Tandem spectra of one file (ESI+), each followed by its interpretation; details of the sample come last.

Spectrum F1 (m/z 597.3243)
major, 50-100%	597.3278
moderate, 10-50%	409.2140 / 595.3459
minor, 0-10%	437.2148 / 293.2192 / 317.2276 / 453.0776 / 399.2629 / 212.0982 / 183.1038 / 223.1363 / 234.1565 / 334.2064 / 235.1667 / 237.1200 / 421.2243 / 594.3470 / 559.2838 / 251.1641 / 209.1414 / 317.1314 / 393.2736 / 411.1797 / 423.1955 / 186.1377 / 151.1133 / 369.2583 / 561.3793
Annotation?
Ion formula C29H50NaO11+; adduct and structure open. This ion alone may not settle the call. Retention 310 s.

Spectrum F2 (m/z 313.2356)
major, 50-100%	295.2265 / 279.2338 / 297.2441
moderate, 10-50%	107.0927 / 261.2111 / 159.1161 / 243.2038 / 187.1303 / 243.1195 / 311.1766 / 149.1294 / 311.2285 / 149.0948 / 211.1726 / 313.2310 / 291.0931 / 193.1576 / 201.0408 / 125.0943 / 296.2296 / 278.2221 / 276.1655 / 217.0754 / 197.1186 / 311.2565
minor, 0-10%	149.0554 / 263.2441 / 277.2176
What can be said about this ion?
Ion formula probably C18H33O4+. Retention 312 s.

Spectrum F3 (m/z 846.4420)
major, 50-100%	415.2105 [C24H31O6+]
moderate, 10-50%	432.2367 [C24H34NO6+] / 437.1954 [C26H29O6+] / 416.2185 / 119.0853 [C9H11+] / 808.0031 / 281.1359 [C15H21O5+] / 433.2448
minor, 0-10%	431.2457 / 438.2076 [C29H28NO3+] / 120.0882 / 435.2801 / 417.2161
Which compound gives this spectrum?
Ion C48H64NO12+, likely [2M+NH4]+ of C24H30O6; structure open. This ion alone may not settle the call. Retention 314 s.

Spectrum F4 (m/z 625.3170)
major, 50-100%	625.3187
moderate, 10-50%	437.2129
minor, 0-10%	211.0942 [C9H16NaO4+] / 623.3130 / 227.1274 [C12H19O4+] / 438.2116 / 622.0268 / 163.1125 [C11H15O+] / 623.0198 / 295.1847 / 193.0843 / 415.2225 / 268.1188 / 191.1030 [C10H16NaO2+] / 293.1387 [C16H21O5+] / 303.2126 [C23H27+] / 373.2399 / 289.9435 / 439.2281 [C21H36NaO8+ loss of C9H14O4] / 259.1510 [C11H24NaO5+] / 249.1161 / 319.1475 / 385.1569 / 125.1053 / 252.0122 / 380.1828 / 469.2595 [C28H37O6+ loss of C2H13NaO6] / 175.1078 [C10H16NaO+]
Annotation?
Ion formula probably C30H50NaO12+. Retention 315 s.

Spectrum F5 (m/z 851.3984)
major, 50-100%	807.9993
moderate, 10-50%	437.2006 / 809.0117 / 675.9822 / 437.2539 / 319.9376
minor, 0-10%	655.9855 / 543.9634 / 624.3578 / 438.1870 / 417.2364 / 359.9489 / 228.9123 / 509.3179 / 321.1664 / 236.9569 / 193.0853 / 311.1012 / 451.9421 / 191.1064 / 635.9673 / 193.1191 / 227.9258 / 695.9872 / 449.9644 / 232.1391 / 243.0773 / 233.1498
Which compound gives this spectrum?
Ion formula probably C48H60NaO12+. This scan alone may not settle the call. Much of the strong signal is not assigned to this ion. Retention 315 s.

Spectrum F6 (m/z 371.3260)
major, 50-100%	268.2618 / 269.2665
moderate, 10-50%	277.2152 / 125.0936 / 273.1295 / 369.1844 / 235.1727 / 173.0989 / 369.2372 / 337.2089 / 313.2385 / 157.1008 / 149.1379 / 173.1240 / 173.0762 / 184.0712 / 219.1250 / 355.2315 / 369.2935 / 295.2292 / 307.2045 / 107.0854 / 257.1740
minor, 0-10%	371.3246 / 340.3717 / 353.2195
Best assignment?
Ion formula probably C21H43N2O3+. Much of the strong signal is not assigned to this ion. Retention 315 s.

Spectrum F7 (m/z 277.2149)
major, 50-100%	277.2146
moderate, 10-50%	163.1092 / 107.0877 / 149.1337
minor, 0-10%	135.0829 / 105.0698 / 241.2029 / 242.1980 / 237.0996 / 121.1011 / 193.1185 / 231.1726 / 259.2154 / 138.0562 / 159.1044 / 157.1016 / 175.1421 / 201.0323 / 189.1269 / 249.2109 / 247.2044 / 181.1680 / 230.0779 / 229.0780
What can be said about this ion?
Ion formula C18H29O2+; adduct and structure open. This scan alone may not settle the call. Retention 316 s.

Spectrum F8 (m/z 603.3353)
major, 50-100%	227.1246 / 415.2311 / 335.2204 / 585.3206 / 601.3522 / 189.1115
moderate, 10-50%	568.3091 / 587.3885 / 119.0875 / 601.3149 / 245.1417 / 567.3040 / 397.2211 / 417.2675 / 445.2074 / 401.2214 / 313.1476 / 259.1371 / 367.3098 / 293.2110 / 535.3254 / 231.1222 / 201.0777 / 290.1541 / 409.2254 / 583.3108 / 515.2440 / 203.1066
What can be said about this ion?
Ion formula C30H51O12+; adduct and structure open. This scan alone may not settle the call. Retention 316 s.

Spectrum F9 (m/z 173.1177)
major, 50-100%	173.1160 [precursor]
moderate, 10-50%	155.1069 [C9H15O2+ loss of H2O] / 131.0815
What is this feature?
Ion C9H17O3+, likely [M+H]+ of C9H16O3; structure open. This scan alone may not settle the call. Retention 316 s.

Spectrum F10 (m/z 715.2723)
major, 50-100%	177.0539 [C10H9O3+ feruloyl acylium]
moderate, 10-50%	327.1606 [C20H23O4+] / 247.0583 [C13H11O5+] / 203.1041
minor, 0-10%	178.0568 / 137.0591 [C8H9O2+ (*Cc1ccc(O)c(OC)c1)] / 145.0264 / 295.1268 / 353.1030 [C20H17O6+] / 189.0913 [C12H13O2+] / 328.1599
What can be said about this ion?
Likely COc1cc(C=CC(=O)OCC(Cc2ccc(O)c(OC)c2)C(COC(=O)C=Cc2ccc(O)c(OC)c2)Cc2ccc(O)c(OC)c2)ccc1O (C40H42O12, [M+H]+). Class: Dibenzylbutane lignans. Retention 318 s.
Chance of each structure for C40H42O12 [M+H]+: COc1cc(C=CC(=O)OCC(Cc2ccc(O)c(OC)c2)C(COC(=O)C=Cc2ccc(O)c(OC)c2)Cc2ccc(O)c(OC)c2)ccc1O (0.71); COc1ccc(C=CC(=O)OCC(Cc2ccc(O)c(OC)c2)C(COC(=O)C=Cc2ccc(O)c(OC)c2)Cc2ccc(O)c(OC)c2)cc1O (0.04); none of these (0.25)

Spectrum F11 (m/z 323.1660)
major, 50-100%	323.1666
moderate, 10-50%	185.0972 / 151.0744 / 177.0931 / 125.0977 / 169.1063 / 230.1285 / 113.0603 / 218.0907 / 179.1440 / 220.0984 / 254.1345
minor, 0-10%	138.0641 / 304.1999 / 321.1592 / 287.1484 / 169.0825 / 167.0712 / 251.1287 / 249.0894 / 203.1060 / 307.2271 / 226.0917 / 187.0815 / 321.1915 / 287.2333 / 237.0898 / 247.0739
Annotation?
Ion formula probably C16H28NaO3S+. This ion alone may not settle the call. Retention 318 s.

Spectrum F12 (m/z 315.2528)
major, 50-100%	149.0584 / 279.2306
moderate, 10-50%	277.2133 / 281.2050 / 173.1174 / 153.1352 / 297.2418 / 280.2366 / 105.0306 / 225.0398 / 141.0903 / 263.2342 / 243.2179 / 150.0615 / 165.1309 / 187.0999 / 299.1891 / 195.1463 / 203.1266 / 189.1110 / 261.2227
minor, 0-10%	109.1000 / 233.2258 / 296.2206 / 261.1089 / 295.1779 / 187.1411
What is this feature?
Ion C18H35O4+, likely [M+H]+ of C18H34O4; structure open. Retention 318 s.

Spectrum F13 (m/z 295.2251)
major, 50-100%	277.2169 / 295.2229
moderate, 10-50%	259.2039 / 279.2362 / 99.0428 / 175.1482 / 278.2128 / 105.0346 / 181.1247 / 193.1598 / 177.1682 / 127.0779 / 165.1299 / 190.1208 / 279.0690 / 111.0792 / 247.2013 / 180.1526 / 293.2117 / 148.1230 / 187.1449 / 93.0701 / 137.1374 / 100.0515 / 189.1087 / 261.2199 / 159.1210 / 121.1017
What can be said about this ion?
Losses from the precursor: 2 H2O to 259.2039. Low-mass fragments fit 121.1017 C9H13+, 93.0701 C7H9+. No formula scored well. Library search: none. Retention 320 s.

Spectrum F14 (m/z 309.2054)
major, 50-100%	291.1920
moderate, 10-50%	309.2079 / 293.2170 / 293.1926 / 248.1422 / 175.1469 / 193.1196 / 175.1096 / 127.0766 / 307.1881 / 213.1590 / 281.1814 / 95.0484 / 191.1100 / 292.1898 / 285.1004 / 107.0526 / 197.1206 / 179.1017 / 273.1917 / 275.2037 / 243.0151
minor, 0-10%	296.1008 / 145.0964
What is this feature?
Ion formula C18H29O4+; adduct and structure open. This scan alone may not settle the call. Retention 320 s.

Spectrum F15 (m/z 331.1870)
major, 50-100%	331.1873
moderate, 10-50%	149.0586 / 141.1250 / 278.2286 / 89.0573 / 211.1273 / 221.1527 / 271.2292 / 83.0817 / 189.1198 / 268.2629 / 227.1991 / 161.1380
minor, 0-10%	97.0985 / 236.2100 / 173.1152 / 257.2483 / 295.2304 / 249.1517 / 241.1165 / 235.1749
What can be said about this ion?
Ion formula probably C18H28NaO4+. Retention 322 s.

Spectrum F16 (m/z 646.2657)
major, 50-100%	149.0597 [C9H9O2+] / 315.1209 [C18H19O5+] / 337.1022
moderate, 10-50%	332.1455 / 316.1242
minor, 0-10%	150.0644 / 333.1506 / 331.1934 / 317.1256
Which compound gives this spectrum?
[2M+NH4]+ of C18H18O5; best candidate, uncertain: Diethylene glycol dibenzoate, O=C(OCCOCCOC(=O)c1ccccc1)c1ccccc1. This ion alone may not settle the call. Retention 327 s.

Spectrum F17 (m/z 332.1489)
major, 50-100%	149.0590 [C9H9O2+ (*CCOC(=O)c1ccccc1)]
moderate, 10-50%	105.0304
minor, 0-10%	295.1860 / 150.0671 / 143.0527 / 299.1010 / 141.0878 / 293.1778 / 173.1288 / 227.1957 / 315.1965 / 315.1202 [C18H19O5+ loss of NH3] / 265.1931 / 281.2383
What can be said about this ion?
Likely Diethylene glycol dibenzoate, O=C(OCCOCCOC(=O)c1ccccc1)c1ccccc1 (C18H18O5, [M+NH4]+). This scan alone may not settle the call. Retention 330 s.
Chance of each structure for C18H18O5 [M+NH4]+: Diethylene glycol dibenzoate, O=C(OCCOCCOC(=O)c1ccccc1)c1ccccc1 (0.73); none of these (0.27)

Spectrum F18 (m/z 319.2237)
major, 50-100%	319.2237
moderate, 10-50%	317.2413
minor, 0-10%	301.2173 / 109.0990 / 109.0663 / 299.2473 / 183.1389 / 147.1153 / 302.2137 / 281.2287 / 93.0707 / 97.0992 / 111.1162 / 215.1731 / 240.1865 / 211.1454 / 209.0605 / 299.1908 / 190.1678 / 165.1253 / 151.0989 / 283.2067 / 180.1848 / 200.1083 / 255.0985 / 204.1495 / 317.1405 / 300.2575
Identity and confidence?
Ion formula probably C20H31O3+. This scan alone may not settle the call. Retention 330 s.

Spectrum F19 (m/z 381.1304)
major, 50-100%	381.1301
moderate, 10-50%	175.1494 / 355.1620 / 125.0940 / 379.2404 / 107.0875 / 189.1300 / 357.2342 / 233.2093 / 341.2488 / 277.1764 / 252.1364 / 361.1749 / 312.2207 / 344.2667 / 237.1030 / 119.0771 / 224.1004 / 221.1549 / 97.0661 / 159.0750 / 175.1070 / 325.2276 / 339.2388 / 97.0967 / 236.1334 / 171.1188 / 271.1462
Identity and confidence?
Ion formula probably C20H22NaO6+. Much of the strong signal is not assigned to this ion. Retention 331 s.

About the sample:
MS platform: maXis
This injection: run type: blank
Title: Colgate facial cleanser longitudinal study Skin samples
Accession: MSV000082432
